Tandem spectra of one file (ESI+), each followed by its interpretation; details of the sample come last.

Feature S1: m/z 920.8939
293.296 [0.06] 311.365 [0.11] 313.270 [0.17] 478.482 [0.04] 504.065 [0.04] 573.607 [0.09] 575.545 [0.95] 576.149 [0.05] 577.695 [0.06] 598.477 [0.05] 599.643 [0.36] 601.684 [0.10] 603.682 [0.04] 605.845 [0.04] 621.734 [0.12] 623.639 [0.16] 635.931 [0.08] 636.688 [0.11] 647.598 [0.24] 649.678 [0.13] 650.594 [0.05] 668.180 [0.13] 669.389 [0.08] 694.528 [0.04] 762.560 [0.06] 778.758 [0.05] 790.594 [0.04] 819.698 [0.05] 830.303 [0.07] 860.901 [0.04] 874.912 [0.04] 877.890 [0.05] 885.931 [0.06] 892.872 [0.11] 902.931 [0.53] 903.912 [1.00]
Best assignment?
Ion formula probably C59H118NO5+. RT = 4434 s

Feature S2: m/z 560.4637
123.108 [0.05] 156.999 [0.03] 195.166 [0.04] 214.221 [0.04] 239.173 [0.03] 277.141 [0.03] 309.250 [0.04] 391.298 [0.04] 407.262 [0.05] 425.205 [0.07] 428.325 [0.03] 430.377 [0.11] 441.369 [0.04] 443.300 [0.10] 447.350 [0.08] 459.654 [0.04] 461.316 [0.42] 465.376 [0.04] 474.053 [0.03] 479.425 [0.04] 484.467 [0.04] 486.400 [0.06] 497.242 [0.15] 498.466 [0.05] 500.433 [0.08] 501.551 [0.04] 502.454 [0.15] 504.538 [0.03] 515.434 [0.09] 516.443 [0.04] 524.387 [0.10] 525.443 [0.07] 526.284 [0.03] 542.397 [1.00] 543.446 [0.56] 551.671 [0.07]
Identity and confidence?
Ion formula probably C35H62NO4+. RT = 4440 s

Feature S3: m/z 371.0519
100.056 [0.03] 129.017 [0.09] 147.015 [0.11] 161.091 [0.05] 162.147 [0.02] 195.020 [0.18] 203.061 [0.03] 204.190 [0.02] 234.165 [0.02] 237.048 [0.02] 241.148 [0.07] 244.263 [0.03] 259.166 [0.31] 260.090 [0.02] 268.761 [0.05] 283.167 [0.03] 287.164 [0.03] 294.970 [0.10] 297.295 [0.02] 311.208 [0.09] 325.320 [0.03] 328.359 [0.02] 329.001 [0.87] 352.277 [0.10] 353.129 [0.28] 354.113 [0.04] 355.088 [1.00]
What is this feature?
Likely metal adduct ion. A better scan would help confirm this. RT = 4447 s

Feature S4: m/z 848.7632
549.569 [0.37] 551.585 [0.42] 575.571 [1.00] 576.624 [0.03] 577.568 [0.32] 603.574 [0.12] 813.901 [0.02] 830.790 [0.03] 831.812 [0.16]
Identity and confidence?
C53H102NO6+; most likely C53H98O6 as [M+NH4]+. No structure assigned. RT = 4448 s

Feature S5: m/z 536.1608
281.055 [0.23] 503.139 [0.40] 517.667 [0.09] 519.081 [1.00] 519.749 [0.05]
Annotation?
Likely siloxane background ion. A better scan would help confirm this. RT = 4455 s

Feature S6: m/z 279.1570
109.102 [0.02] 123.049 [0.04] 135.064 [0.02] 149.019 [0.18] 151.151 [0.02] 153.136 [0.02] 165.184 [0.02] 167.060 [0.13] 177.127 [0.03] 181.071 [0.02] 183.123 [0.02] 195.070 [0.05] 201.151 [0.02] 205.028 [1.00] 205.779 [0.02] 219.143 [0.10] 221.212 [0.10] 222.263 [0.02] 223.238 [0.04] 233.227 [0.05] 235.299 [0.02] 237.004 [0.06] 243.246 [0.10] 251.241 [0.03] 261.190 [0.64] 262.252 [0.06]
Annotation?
Composition C16H23O4+; not identified further. A better scan would help confirm this. Much of the strong signal is not assigned to this ion. RT = 4456 s

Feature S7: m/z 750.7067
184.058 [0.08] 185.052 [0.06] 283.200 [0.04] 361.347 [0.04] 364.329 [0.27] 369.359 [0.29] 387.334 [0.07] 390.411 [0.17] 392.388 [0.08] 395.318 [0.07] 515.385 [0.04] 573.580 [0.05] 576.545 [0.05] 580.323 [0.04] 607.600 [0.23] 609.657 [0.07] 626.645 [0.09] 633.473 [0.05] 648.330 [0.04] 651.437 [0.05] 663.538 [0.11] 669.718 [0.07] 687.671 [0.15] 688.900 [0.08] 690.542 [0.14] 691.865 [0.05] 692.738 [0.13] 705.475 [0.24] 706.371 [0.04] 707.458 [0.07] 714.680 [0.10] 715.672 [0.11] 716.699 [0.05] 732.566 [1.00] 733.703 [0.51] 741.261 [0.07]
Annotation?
Ion formula probably C51H92NO2+. RT = 4466 s

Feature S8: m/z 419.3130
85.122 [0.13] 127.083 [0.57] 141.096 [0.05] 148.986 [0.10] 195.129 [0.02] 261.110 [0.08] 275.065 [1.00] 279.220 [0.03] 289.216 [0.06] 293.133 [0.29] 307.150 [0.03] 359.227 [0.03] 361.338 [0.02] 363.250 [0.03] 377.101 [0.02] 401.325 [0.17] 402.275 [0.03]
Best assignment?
Composition C26H43O4+; not identified further. A better scan would help confirm this. Much of the strong signal is not assigned to this ion. RT = 4467 s

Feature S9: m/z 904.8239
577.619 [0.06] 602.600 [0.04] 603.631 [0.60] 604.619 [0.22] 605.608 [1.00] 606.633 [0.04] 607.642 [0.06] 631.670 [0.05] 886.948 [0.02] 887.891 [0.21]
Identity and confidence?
Ion formula probably C57H110NO6+. A better scan would help confirm this. RT = 4475 s

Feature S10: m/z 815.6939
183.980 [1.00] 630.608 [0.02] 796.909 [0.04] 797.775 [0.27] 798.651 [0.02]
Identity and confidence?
Ion formula probably C47H96N2O6P+. A better scan would help confirm this. RT = 4480 s

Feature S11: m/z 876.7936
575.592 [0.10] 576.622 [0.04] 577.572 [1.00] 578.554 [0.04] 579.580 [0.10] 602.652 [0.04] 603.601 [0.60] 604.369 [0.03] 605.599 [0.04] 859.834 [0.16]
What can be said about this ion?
Composition C55H106NO6+; not identified further. A better scan would help confirm this. RT = 4481 s

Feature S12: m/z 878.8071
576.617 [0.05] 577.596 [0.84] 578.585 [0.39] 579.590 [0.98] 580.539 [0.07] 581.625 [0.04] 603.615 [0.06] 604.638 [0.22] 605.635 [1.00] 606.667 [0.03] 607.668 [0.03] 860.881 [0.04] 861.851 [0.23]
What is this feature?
Composition C55H108NO6+; not identified further. A better scan would help confirm this. RT = 4485 s

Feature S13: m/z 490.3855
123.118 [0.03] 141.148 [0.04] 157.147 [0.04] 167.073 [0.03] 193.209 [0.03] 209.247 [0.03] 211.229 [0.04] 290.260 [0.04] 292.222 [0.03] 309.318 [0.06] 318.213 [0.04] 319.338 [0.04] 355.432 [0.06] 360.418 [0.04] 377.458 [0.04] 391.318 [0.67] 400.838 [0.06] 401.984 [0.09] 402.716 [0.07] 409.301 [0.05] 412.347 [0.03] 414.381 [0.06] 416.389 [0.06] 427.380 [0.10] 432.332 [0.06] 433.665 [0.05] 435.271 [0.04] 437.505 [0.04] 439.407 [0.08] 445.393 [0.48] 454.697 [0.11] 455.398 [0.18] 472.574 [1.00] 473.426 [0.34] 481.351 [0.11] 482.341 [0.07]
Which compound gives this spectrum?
Ion formula probably C30H52NO4+. Much of the strong signal is not assigned to this ion. RT = 4489 s

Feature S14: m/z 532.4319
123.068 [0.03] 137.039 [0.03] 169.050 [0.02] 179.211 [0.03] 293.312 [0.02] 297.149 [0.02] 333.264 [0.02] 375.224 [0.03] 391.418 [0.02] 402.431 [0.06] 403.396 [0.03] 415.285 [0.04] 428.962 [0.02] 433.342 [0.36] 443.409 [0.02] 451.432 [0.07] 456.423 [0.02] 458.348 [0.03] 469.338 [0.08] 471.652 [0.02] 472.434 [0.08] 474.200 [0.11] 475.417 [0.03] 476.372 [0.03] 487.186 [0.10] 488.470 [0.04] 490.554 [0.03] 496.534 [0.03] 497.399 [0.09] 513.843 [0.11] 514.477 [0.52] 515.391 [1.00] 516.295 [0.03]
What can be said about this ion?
Ion formula probably C33H58NO4+. A better scan would help confirm this. Much of the strong signal is not assigned to this ion. RT = 4490 s

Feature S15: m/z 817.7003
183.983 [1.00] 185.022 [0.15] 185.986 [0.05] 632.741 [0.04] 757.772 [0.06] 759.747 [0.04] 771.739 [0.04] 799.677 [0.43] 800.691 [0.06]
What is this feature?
Ion formula probably C47H96N2O6P+. The selected precursor is its M+2 isotope peak. RT = 4498 s

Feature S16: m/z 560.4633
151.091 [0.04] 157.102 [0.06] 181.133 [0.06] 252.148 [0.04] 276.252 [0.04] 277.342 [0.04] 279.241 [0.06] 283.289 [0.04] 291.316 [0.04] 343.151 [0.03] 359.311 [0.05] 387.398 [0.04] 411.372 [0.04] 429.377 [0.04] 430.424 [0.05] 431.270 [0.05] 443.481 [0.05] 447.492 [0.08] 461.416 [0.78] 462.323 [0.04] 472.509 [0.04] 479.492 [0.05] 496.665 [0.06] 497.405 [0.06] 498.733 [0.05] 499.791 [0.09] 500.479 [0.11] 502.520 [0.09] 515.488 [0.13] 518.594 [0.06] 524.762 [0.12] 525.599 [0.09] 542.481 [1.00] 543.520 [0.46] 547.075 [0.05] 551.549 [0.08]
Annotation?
Composition C35H62NO4+; not identified further. A better scan would help confirm this. RT = 4503 s

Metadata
Species: Mus musculus
Instrument: LTQ Orbitrap Velos Pro
Material: lung
Method: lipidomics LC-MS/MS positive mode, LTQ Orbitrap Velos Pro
Time: 7 days
Data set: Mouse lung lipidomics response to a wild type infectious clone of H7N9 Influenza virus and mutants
Keywords: omics, lipidomics, H7N9
MassIVE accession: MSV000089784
